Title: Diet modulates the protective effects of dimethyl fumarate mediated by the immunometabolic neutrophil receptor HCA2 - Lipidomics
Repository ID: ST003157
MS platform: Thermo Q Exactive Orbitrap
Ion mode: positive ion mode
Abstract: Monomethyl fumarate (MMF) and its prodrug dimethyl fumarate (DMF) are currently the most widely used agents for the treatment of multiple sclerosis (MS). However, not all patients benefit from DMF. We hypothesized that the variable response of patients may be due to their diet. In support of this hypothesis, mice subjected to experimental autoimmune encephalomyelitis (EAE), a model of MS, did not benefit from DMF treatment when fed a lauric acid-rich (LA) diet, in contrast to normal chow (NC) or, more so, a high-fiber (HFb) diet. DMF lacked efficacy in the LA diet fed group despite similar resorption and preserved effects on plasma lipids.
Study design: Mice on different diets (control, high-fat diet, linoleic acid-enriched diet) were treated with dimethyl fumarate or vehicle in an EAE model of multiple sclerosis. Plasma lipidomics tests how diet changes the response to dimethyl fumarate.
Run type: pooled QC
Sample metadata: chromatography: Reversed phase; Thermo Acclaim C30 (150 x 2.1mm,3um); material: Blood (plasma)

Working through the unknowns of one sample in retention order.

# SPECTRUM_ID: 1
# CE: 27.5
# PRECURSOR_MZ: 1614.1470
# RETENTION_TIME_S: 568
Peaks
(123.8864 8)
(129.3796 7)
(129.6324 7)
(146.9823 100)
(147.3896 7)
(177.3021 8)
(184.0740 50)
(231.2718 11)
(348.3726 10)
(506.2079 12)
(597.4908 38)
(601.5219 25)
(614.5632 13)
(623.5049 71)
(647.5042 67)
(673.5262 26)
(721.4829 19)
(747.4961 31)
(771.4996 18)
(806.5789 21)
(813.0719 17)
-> Tentative composition C90H164N2NaO16P2+. This ion alone may not settle the call. Much of the strong signal is not assigned to this ion.

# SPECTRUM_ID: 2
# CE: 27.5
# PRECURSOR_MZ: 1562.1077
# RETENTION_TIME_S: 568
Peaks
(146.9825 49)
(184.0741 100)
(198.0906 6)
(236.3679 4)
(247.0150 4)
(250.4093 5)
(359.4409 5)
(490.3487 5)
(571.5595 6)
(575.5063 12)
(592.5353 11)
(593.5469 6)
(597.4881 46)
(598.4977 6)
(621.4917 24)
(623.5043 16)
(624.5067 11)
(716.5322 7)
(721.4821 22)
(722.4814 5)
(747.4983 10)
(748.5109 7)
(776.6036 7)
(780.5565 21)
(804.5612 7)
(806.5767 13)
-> Tentative composition C86H160N2NaO16P2+. This ion alone may not settle the call. Much of the strong signal is not assigned to this ion.

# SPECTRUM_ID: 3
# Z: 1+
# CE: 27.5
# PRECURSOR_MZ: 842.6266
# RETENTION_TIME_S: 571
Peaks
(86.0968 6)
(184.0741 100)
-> Tentative composition C47H89NO9P+.
Peak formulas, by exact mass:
- 86.0968: C5H12N+
- 184.0741: C5H15NO4P+

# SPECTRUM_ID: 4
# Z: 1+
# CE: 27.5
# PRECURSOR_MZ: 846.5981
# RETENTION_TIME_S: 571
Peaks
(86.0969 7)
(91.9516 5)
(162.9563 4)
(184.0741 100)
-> Tentative composition C49H85NO8P+. This scan alone may not settle the call. (p = 0.80).
Peak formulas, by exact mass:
- 86.0969: C5H12N+
- 184.0741: C5H15NO4P+

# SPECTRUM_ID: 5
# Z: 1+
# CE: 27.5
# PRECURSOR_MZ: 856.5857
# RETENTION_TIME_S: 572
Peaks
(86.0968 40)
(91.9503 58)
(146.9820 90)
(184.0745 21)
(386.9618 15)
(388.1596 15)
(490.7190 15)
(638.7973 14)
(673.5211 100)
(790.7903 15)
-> Likely formula C48H84NO8P ([M+Na]+, ion C48H84NNaO8P+). Class: Glycerophospholipids. This scan alone may not settle the call. (p = 0.85).
Peak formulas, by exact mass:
- 86.0968: C5H12N+
- 146.9820: C2H5NaO4P+

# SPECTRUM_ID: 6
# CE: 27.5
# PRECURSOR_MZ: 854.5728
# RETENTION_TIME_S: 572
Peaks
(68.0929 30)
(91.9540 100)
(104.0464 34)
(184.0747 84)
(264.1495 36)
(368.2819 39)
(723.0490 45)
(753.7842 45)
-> Tentative composition C48H82NNaO8P+. This scan alone may not settle the call. Much of the strong signal is not assigned to this ion.

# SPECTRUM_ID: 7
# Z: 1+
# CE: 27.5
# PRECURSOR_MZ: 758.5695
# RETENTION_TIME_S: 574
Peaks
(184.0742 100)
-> Likely formula C42H80NO8P ([M+H]+, ion C42H81NO8P+). Class: Glycerophospholipids. (p = 0.89).
Peak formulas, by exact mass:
- 184.0742: C5H15NO4P+

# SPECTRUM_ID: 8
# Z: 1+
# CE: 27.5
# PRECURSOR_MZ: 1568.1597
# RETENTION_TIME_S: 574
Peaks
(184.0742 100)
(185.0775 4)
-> Probably PC O-36:4;O, C44H82NO8P, as [2M+H]+. This ion alone may not settle the call. (p = 0.75).
Peak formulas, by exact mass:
- 184.0742: C5H15NO4P+
